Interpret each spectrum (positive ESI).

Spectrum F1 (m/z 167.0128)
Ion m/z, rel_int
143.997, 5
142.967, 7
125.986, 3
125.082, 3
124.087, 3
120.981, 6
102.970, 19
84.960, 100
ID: Likely calcium adduct ion: CaC5H7N2O2+. Retention time: 5.3 min.

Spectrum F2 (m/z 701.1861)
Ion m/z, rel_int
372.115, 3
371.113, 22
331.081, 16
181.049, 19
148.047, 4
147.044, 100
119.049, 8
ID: Best ion formula, uncertain: C37H33O14+. A better scan would help confirm this. Retention time: 5.3 min.
Fragment ions: m/z 119.049 C8H7O+; m/z 147.044 C9H7O2+; m/z 181.049 C9H9O4+; m/z 331.081 C17H15O7+; m/z 371.113 C20H19O7+

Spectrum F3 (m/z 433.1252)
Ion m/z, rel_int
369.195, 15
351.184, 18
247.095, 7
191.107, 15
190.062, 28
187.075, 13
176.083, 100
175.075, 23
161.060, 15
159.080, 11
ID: Candidate ion formulas, none certain: C23H22NaO7+, score 0.86. If right, neutral C23H22O7, [M+Na]+. Assuming C23H22NaO7+: assigned ions: 247.095 C12H16NaO4+, 191.107 C12H15O2+, 187.075 C12H11O2+, 175.075 C11H11O2+, 161.060 C10H9O2+, 159.080 C11H11O+. Retention time: 5.5 min.

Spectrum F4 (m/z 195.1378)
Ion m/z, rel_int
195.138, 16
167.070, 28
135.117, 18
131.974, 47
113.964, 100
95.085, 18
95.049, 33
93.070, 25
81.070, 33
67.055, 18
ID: Composition C12H19O2+; not identified further. Retention time: 5.5 min.

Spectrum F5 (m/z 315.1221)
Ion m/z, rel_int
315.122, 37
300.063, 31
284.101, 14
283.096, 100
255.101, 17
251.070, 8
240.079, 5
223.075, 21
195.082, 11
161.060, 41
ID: Mass differences fit CH4O to 283.096, C2H4O2 to 255.101. Retention time: 5.2 min.

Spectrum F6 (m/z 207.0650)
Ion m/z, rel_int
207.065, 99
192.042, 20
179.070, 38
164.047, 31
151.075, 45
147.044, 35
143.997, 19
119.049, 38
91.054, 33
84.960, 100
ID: Best ion formula, uncertain: C11H11O4+. Retention time: 5.1 min.
Fragment ions: m/z 91.054 C7H7+; m/z 119.049 C8H7O+ (loss of C3H4O3); m/z 147.044 C9H7O2+ (loss of C2H4O2); m/z 151.075 C9H11O2+ (loss of C2O2); m/z 164.047 C9H8O3+•; m/z 179.070 C10H11O3+ (loss of CO); m/z 192.042 C10H8O4+•; m/z 207.065 C11H11O4+ (precursor)

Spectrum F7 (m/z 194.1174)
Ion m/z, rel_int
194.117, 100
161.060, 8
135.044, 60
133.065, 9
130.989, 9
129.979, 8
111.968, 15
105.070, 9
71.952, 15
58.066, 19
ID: Ion C11H16NO2+, likely [M]+ of C11H16NO2; structure open. Retention time: 5.3 min.
Fragment ions: m/z 58.066 C3H8N+; m/z 105.070 C8H9+ (loss of C3H7NO2); m/z 133.065 C9H9O+ (loss of C2H7NO); m/z 135.044 C8H7O2+ (loss of C3H9N); m/z 194.117 C11H16NO2+ (precursor)
Ranked candidates for C11H16NO2 [M]+: (4-carboxyphenyl)methyl-trimethylazanium, C[N+](C)(C)Cc1ccc(C(=O)O)cc1 (48%); (3-carboxyphenyl)methyl-trimethylazanium, C[N+](C)(C)Cc1cccc(C(=O)O)c1 (3%); not listed (49%)

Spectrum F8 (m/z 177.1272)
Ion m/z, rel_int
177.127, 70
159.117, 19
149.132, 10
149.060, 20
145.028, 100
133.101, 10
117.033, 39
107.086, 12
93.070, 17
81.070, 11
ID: Composition C12H17O+; not identified further. Possibly formed in the source. Retention time: 5.6 min.

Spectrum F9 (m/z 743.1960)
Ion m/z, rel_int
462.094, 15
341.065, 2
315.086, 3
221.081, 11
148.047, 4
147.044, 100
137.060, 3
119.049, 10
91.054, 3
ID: Best ion formula, uncertain: C39H35O15+. Retention time: 5.1 min.
Fragment ions: m/z 119.049 C8H7O+; m/z 147.044 C9H7O2+; m/z 221.081 C12H13O4+; m/z 462.094 C25H18O9+•

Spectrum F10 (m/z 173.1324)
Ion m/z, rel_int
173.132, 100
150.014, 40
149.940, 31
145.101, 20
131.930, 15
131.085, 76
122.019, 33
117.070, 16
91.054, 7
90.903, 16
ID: Best ion formula, uncertain: C13H17+. Retention time: 5.3 min.

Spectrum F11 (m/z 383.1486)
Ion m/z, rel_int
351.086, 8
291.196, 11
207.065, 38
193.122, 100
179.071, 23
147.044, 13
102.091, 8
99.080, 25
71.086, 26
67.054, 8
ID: Best ion formula, uncertain: C22H23O6+. Retention time: 5.5 min.
Fragment ions: m/z 67.054 C5H7+; m/z 71.086 C5H11+; m/z 99.080 C6H11O+; m/z 147.044 C9H7O2+; m/z 179.071 C10H11O3+; m/z 193.122 C12H17O2+; m/z 207.065 C11H11O4+

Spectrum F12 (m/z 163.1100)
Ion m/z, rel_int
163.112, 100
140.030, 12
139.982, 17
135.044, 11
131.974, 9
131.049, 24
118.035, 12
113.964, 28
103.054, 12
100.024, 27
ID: Low-mass fragments fit 103.054 C8H7+. Retention time: 5.4 min.

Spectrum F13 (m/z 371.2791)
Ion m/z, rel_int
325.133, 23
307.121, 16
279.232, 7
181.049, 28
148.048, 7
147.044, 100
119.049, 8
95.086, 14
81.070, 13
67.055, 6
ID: Composition C21H39O5+; not identified further. A better scan would help confirm this. Retention time: 5.1 min.
Fragment ions: m/z 67.055 C5H7+; m/z 81.070 C6H9+; m/z 95.086 C7H11+; m/z 119.049 C8H7O+; m/z 147.044 C9H7O2+; m/z 279.232 C18H31O2+ (loss of C3H8O3)

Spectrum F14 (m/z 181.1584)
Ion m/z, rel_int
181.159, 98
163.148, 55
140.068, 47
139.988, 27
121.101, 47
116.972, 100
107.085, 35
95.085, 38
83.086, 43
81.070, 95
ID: Composition C12H21O+; not identified further. Retention time: 5.6 min.
Fragment ions: m/z 81.070 C6H9+; m/z 83.086 C6H11+ (loss of C6H10O); m/z 95.085 C7H11+ (loss of C5H10O); m/z 107.085 C8H11+ (loss of C4H10O); m/z 121.101 C9H13+ (loss of C3H8O); m/z 163.148 C12H19+ (loss of H2O); m/z 181.159 C12H21O+ (precursor)

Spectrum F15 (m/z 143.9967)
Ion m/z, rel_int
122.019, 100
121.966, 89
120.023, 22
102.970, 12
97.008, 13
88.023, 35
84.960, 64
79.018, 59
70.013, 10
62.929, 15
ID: Low-mass fragments fit 79.018 C5H3O+. Retention time: 5.4 min.

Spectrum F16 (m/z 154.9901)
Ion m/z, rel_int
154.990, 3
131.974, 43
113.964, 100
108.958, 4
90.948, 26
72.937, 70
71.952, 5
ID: Reads as inorganic or metal-containing ion. Retention time: 5.1 min.

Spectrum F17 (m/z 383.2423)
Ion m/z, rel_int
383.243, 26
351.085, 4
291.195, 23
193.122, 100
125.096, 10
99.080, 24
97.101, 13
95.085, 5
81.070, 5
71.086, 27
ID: Ion C21H35O6+, likely [M+H]+ of C21H34O6; structure open. Retention time: 5.6 min.
Fragment ions: m/z 71.086 C5H11+; m/z 81.070 C6H9+; m/z 95.085 C7H11+; m/z 97.101 C7H13+; m/z 99.080 C6H11O+; m/z 125.096 C8H13O+; m/z 193.122 C12H17O2+; m/z 291.195 C18H27O3+ (loss of C3H8O3); m/z 383.243 C21H35O6+ (precursor)

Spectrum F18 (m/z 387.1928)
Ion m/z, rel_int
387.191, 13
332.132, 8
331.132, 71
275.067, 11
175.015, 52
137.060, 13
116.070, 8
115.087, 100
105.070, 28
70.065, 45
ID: Best ion formula, uncertain: C21H27N2O5+. A better scan would help confirm this. Retention time: 5.5 min.
Fragment ions: m/z 70.065 C4H8N+; m/z 105.070 C8H9+; m/z 115.087 C5H11N2O+; m/z 116.070 C5H10NO2+; m/z 137.060 C8H9O2+; m/z 387.191 C21H27N2O5+ (precursor)

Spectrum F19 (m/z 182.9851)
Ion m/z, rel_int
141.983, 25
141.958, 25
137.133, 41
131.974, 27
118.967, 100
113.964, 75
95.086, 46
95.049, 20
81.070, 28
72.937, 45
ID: Reads as inorganic or metal-containing ion. Retention time: 5.3 min.

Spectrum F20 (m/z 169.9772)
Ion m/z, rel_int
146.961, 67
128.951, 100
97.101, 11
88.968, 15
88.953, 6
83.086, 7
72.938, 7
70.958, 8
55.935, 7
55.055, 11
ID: Likely iron adduct ion: FeC4H6N2O2+. Retention time: 5.5 min.

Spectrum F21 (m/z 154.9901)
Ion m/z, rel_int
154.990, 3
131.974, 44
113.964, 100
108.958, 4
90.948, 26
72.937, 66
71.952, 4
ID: Reads as inorganic or metal-containing ion. Retention time: 5.7 min.

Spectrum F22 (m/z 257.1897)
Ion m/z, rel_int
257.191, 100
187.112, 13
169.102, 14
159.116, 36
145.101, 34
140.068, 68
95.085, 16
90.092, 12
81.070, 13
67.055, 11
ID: Composition C18H25O+; not identified further. Retention time: 5.3 min.
Fragment ions: m/z 67.055 C5H7+; m/z 81.070 C6H9+; m/z 95.085 C7H11+; m/z 145.101 C11H13+; m/z 159.116 C12H15+ (loss of C6H10O); m/z 169.102 C13H13+ (loss of C5H12O); m/z 187.112 C13H15O+ (loss of C5H10); m/z 257.191 C18H25O+ (precursor)
Ranked candidates: Nandrolone, CC12CCC3C4CCC(=O)C=C4CCC3C1CCC2O as [M+H-H2O]+ (23%); Cc1c(CC=O)cc2c3c1CCC3(C)CCC2(C)C as [M+H]+ (11%); CC12CCC3C4C=CC=CC4CCC3C1CCC2=O as [M+H]+ (6%); not listed (60%)

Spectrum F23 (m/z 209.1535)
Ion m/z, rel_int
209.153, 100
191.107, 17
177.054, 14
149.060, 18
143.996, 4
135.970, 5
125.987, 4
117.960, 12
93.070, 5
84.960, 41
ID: Composition C13H21O2+; not identified further. A better scan would help confirm this. Much of the strong signal is not assigned to this ion. Retention time: 5.7 min.

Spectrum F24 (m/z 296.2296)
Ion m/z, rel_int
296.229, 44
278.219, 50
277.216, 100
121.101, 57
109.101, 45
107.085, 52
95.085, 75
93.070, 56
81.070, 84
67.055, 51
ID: Composition C18H31O3+; not identified further. The selected precursor is its M+1 isotope peak. Retention time: 5.3 min.

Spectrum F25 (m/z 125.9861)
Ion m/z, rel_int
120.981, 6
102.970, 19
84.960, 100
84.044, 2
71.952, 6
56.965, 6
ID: Likely calcium adduct ion: CaC3H4NO2+. Retention time: 5.5 min.

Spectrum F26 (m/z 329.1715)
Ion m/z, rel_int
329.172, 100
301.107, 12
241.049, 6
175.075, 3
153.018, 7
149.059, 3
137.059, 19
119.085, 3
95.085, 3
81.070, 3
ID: Best ion formula, uncertain: C18H26NaO4+. Retention time: 5.2 min.
Fragment ions: m/z 81.070 C6H9+; m/z 95.085 C7H11+; m/z 119.085 C9H11+; m/z 137.059 C8H9O2+; m/z 149.059 C9H9O2+; m/z 153.018 C7H5O4+; m/z 175.075 C11H11O2+; m/z 329.172 C18H26NaO4+ (precursor)

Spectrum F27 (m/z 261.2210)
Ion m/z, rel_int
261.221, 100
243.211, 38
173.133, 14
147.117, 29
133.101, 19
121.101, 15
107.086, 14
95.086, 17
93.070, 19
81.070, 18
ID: A weak lead: FA 18:3, C18H30O2, [M+H-H2O]+. Retention time: 5.5 min.
Fragment ions: m/z 81.070 C6H9+; m/z 93.070 C7H9+; m/z 95.086 C7H11+; m/z 107.086 C8H11+; m/z 121.101 C9H13+; m/z 133.101 C10H13+; m/z 147.117 C11H15+; m/z 173.133 C13H17+ (loss of C5H12O); m/z 243.211 C18H27+ (loss of H2O); m/z 261.221 C18H29O+ (precursor)

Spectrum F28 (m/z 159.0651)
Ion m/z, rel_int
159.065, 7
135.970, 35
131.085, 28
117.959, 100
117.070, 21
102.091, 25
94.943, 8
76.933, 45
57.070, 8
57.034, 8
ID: Reads as inorganic or metal-containing ion. A better scan would help confirm this. Retention time: 5.7 min.

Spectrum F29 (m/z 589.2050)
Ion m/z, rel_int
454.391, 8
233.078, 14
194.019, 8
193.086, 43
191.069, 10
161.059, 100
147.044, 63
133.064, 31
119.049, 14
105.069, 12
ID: Best ion formula, uncertain: C31H34NaO10+. Retention time: 5.4 min.
Fragment ions: m/z 105.069 C8H9+; m/z 119.049 C8H7O+; m/z 133.064 C9H9O+; m/z 147.044 C9H7O2+; m/z 161.059 C10H9O2+; m/z 191.069 C11H11O3+; m/z 193.086 C11H13O3+; m/z 233.078 C11H14NaO4+

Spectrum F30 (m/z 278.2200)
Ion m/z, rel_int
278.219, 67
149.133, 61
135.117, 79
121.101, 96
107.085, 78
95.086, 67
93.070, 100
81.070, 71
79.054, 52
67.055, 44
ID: Low-mass fragments fit 95.086 C7H11+, 81.070 C6H9+, 67.055 C5H7+. Candidate ion formulas, none certain: C14H29N3NaO+, score 0.09. Retention time: 5.2 min.

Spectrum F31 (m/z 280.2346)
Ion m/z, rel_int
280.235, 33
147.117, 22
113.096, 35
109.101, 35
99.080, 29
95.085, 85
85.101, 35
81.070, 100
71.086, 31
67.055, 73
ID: Best ion formula, uncertain: C18H31O2+. The selected precursor is its M+1 isotope peak. Retention time: 5.6 min.

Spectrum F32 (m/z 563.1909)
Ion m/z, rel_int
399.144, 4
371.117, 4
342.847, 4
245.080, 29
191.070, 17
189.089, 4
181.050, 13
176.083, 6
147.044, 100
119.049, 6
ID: Best ion formula, uncertain: C31H31O10+. Retention time: 5.7 min.
Fragment ions: m/z 119.049 C8H7O+; m/z 147.044 C9H7O2+; m/z 181.050 C9H9O4+; m/z 191.070 C11H11O3+; m/z 245.080 C14H13O4+; m/z 399.144 C22H23O7+

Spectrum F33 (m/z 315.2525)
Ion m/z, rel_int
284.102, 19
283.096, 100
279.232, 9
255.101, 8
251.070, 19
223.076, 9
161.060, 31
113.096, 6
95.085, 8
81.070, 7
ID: Composition C18H35O4+; not identified further. A better scan would help confirm this. Much of the strong signal is not assigned to this ion. Retention time: 5.6 min.

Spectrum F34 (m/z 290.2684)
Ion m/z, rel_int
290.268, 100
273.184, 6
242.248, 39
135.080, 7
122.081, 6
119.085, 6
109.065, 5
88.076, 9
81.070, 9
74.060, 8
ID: Best ion formula, uncertain: C16H36NO3+. Retention time: 5.1 min.
Fragment ions: m/z 74.060 C3H8NO+; m/z 81.070 C6H9+; m/z 88.076 C4H10NO+; m/z 109.065 C7H9O+; m/z 119.085 C9H11+; m/z 122.081 C4H12NO3+; m/z 242.248 C15H32NO+ (loss of CH4O2); m/z 290.268 C16H36NO3+ (precursor)
Ranked candidates for C16H32O3 [M+NH4]+: 16-hydroxypalmitic acid, O=C(O)CCCCCCCCCCCCCCCO (10%); hydroxyhexadecanoate, CCCCCCCCCCCCCCC(O)C(=O)O (5%); not listed (85%)

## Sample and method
Source given for the study: C57BL/6N
Mass spectrometer: Q Exactive
Study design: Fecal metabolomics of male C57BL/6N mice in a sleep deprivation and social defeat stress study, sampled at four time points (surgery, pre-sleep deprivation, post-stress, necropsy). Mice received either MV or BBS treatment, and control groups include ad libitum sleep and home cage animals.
Run details: material: rodent bedding; latitude and longitude as deposited: 42.06 N, 87.67 W; extract: methanol-water (1:1); time: necropsy; method: C18 reverse phase, positive mode, Q Exactive
Dataset: ONR Primary - Stool
Tags: sleep, GNPS, ONR, Stool, Metabolomics
